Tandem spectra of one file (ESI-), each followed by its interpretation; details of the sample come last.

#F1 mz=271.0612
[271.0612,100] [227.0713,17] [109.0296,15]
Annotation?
Ion formula C15H11O5-; adduct and structure open.
Annotated peaks: 109.0296 C6H5O2-; 227.0713 C14H11O3- (CO2 lost); 271.0612 C15H11O5- precursor

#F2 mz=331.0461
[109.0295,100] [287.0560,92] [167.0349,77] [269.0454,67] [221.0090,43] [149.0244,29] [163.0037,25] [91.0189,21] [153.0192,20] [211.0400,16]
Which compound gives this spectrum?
[M-H]- of C16H12O8; a weak lead is COC(=O)c1cc(O)c(C(=O)c2c(O)cccc2C(=O)O)c(O)c1 or something close to it. Class: Benzene and substituted derivatives.
Annotated peaks: 109.0295 C6H5O2-; 149.0244 C8H5O3-; 153.0192 C7H5O4-; 167.0349 C8H7O4-; 211.0400 C13H7O3-; 269.0454 C15H9O5- (CH2O3 lost); 287.0560 C15H11O6- (CO2 lost)

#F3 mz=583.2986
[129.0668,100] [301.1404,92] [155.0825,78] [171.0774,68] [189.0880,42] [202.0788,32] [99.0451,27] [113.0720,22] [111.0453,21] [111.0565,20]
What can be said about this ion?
Ranked ion formulas (unconfirmed): C27H43N4O10-, score 0.65. Top candidate: [M-H]- of C27H44N4O10. Assuming C27H43N4O10-: main product ions: 301.1404 C13H21N2O6-, 189.0880 C7H13N2O4-, 171.0774 C7H11N2O3-, 155.0825 C7H11N2O2-, 129.0668 C5H9N2O2-, 113.0720 C5H9N2O-, 111.0565 C5H7N2O-, 111.0453 C6H7O2-, 99.0451 C5H7O2-. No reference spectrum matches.

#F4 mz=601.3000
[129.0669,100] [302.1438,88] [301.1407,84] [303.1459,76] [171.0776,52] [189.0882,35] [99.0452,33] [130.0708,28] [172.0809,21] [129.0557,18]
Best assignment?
Fragments with one fitting formula: 171.0776 C7H11N2O3-, 129.0669 C5H9N2O2-, 129.0557 C6H9O3-, 99.0452 C5H7O2-. Formula: undetermined. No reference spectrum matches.

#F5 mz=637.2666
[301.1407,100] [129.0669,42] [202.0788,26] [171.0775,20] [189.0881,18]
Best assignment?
C27H44ClN4O11-; most likely C27H44N4O11 as [M+Cl]-. No structure assigned. What was isolated is the M+2 isotope of that ion.

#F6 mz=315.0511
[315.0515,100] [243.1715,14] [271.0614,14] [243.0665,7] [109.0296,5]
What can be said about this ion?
C16H11O7-; most likely C16H12O7 as [M-H]-. No structure assigned.
Chance of each structure for C16H12O7 [M-H]-: COc1cc(CO)cc2oc3ccc(O)c(C(=O)O)c3c(=O)c12: 28%; 8-oxo-4-propylfuro[2,3-g]chromene-2,6-dicarboxylic acid, CCCc1c2cc(C(=O)O)oc2cc2c(=O)cc(C(=O)O)oc12: 5%; 5-oxo-9-propylfuro[3,2-g]chromene-2,7-dicarboxylic acid, CCCc1c2oc(C(=O)O)cc2cc2c(=O)cc(C(=O)O)oc12: 3%; something else: 64%
Annotated peaks: 109.0296 C6H5O2-; 243.0665 C14H11O4- (C2O3 lost); 271.0614 C15H11O5- (CO2 lost); 315.0515 C16H11O7- precursor

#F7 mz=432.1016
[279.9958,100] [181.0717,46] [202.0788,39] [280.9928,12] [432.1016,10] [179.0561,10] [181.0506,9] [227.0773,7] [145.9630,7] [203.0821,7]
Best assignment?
Ion formula C21H19O10-; adduct and structure open. What was isolated is the M+1 isotope of that ion.

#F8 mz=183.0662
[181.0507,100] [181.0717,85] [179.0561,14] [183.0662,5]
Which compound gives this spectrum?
C9H11O4-; most likely C9H12O4 as [M-H]-. No structure assigned.

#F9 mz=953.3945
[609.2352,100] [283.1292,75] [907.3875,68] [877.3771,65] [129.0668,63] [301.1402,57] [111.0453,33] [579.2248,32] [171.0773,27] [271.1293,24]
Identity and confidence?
Mass differences fit CH2O2 to 907.3875. Fragments with one fitting formula: 171.0773 C7H11N2O3-, 129.0668 C5H9N2O2-, 111.0453 C6H7O2-. Formula: undetermined. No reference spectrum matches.

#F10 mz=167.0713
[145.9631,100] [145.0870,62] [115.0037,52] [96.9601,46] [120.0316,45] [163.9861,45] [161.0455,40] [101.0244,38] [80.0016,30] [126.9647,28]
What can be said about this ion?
Ion formula probably C9H11O3-. Some main peaks are unassigned, so the spectrum may be mixed.

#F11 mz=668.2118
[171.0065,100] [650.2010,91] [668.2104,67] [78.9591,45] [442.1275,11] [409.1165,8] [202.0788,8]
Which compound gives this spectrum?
Mass differences fit H2O to 650.2010. Ranked ion formulas (unconfirmed): C30H39NO14P-, score 0.90; C31H39ClNO13-, score 0.09. Top candidate: [M-H]- of C30H40NO14P. Assuming C30H39NO14P-: main product ions: 650.2010 C30H37NO13P-, 442.1275 C19H25NO9P-, 171.0065 C3H8O6P-, 78.9591 O3P-. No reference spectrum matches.

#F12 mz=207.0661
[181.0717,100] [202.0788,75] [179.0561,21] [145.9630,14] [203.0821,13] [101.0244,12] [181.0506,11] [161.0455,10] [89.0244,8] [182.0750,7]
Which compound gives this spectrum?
Ion formula probably C11H11O4-. Some main peaks are unassigned, so the spectrum may be mixed.

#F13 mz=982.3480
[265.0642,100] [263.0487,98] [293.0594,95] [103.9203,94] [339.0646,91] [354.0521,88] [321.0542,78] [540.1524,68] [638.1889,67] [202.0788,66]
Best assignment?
Formula: undetermined. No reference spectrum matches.

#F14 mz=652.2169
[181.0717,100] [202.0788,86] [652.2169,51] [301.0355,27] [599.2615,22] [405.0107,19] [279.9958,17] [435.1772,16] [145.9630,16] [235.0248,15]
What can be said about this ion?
Formula: undetermined. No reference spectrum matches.

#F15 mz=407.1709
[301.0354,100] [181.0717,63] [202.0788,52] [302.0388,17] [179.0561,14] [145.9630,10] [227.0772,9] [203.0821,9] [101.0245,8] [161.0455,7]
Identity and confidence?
Fragments with one fitting formula: 161.0455 C6H9O5-, 101.0245 C4H5O3-. Formula: undetermined. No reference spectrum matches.

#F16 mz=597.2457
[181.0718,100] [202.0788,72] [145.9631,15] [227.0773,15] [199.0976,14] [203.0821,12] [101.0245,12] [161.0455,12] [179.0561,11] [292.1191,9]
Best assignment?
Fragments with one fitting formula: 161.0455 C6H9O5-, 101.0245 C4H5O3-. Formula: undetermined. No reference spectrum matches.

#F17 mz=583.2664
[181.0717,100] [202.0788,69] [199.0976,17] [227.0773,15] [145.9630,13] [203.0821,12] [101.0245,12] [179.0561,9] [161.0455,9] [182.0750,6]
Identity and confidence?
Fragments with one fitting formula: 161.0455 C6H9O5-, 101.0245 C4H5O3-. Formula: undetermined. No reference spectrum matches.

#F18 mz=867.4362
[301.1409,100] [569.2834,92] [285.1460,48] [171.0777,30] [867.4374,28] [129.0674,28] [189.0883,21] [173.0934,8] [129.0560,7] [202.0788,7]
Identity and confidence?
Fragments with one fitting formula: 173.0934 C7H13N2O3-, 171.0777 C7H11N2O3-, 129.0674 C5H9N2O2-, 129.0560 C6H9O3-. Formula: undetermined. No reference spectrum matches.

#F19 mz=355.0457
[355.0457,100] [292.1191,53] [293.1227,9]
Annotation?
Ion formula C18H11O8-; adduct and structure open. This scan alone may not settle the call.

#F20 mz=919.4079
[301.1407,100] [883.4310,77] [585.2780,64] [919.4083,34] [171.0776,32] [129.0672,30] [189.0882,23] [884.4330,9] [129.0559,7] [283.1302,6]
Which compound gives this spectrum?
Mass differences fit HCl to 883.4310. Fragments with one fitting formula: 171.0776 C7H11N2O3-, 129.0672 C5H9N2O2-, 129.0559 C6H9O3-. Formula: undetermined. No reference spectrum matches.

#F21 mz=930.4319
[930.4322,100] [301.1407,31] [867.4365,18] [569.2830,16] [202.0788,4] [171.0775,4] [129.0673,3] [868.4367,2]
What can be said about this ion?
Fragments with one fitting formula: 171.0775 C7H11N2O3-, 129.0673 C5H9N2O2-. Formula: undetermined. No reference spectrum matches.

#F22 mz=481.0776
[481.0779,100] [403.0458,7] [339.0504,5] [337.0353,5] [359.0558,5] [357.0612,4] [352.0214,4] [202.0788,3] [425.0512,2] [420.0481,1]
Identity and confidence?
Ion formula probably C24H17O11-.
Annotated peaks: 339.0504 C18H11O7-; 357.0612 C18H13O8-; 359.0558 C21H11O6-; 420.0481 C22H12O9-•; 425.0512 C21H13O10- (C3H4O lost); 481.0779 C24H17O11- precursor

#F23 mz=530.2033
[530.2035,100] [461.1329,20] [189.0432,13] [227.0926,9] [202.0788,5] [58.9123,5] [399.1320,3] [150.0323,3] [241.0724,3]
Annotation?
Ion formula probably C27H32NO10-. Another ion of the same compound would help confirm this.
Annotated peaks: 150.0323 C8H6O3-•; 189.0432 C10H7NO3-•; 227.0926 C11H15O5-; 241.0724 C11H13O6-; 399.1320 C21H21NO7-•; 461.1329 C22H23NO10-•; 530.2035 C27H32NO10- precursor

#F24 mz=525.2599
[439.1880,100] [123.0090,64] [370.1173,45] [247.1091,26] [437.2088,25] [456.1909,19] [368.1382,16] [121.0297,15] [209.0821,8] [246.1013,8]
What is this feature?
Ranked ion formulas (unconfirmed): C29H37N2O7-, score 0.45. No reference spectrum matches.

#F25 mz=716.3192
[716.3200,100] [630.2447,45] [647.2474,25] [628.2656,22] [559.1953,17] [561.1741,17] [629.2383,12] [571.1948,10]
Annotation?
Ranked ion formulas (unconfirmed): C39H46N3O10-, score 0.14. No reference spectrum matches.

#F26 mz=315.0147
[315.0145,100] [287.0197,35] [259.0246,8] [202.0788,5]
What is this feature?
Ion formula probably C15H7O8-.
Annotated peaks: 259.0246 C13H7O6- (C2O2 lost); 315.0145 C15H7O8- precursor

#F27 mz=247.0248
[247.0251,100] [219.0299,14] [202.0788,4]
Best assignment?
C12H7O6-; most likely C12H8O6 as [M-H]-. No structure assigned.
Annotated peaks: 219.0299 C11H7O5- (CO lost); 247.0251 C12H7O6- precursor

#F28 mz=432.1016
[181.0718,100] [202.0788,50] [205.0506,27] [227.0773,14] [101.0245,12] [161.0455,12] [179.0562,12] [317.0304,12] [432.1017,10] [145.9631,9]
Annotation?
C21H19O10-; most likely C21H20O10 as [M-H]-. No structure assigned. What was isolated is the M+1 isotope of that ion.

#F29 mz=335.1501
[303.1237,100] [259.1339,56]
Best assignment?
C18H23O6-; most likely C18H24O6 as [M-H]-. No structure assigned.
Chance of each structure for C18H24O6 [M-H]-: COC(=O)c1c(O)cc2c(c1O)CC(O)C(C)(CCC=C(C)C)O2: 20%; something else: 80%
Annotated peaks: 259.1339 C16H19O3- (C2H4O3 lost); 303.1237 C17H19O5- (CH4O lost)

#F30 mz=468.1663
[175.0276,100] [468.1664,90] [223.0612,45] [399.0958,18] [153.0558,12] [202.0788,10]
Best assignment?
Ranked ion formulas (unconfirmed): C25H26NO8-, score 0.89. Top candidate: [M-H]- of C25H27NO8. Assuming C25H26NO8-: assigned ions: 223.0612 C11H11O5-, 153.0558 C8H9O3-. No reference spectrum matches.

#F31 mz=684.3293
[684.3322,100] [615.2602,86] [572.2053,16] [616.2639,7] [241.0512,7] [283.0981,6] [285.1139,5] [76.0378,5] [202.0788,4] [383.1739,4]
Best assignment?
Ranked ion formulas (unconfirmed): C39H46N3O8-, score 0.27. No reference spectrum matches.

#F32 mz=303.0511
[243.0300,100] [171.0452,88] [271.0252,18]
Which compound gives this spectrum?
Ion formula C15H11O7-; adduct and structure open.
Annotated peaks: 171.0452 C11H7O2-; 243.0300 C13H7O5- (C2H4O2 lost)

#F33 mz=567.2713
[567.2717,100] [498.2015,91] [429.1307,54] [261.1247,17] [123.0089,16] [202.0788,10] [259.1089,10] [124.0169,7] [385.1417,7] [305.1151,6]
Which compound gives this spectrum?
Ranked ion formulas (unconfirmed): C31H39N2O8-, score 0.72. Top candidate: [M-H]- of C31H40N2O8. Assuming C31H39N2O8-: fragments: 429.1307 C21H21N2O8-, 385.1417 C20H21N2O6-, 305.1151 C15H17N2O5-, 261.1247 C14H17N2O3-, 259.1089 C14H15N2O3-. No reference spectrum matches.

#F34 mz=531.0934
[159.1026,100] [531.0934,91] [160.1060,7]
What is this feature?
Ion formula C28H19O11-; adduct and structure open. This scan alone may not settle the call.
